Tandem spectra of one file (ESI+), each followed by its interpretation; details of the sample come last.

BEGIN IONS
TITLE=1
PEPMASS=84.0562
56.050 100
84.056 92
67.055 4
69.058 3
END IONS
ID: C3H6N3+; most likely C3H5N3 as [M+H]+. No structure assigned. Retention time: 3.3 min.

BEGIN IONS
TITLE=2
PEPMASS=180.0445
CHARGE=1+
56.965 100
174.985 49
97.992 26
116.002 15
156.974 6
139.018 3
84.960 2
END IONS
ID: Probably not a sample metabolite as such: calcium adduct ion, CaC6H10N3O+. Retention time: 3.4 min.

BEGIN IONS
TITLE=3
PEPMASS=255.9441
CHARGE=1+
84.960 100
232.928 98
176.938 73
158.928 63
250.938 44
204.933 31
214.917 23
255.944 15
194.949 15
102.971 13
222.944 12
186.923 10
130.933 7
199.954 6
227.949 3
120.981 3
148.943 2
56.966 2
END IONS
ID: Reads as inorganic or metal-containing ion. Retention time: 3.4 min.

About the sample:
MS platform: Q Exactive Plus
Study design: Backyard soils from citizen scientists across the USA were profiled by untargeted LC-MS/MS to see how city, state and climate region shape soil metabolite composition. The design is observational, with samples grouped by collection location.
This injection: run type: pooled QC; method: C18 reverse phase, positive mode, Q Exactive Plus
Title: Universtiy of Oklahoma USA soils 2019
Tags: soil, citizen science
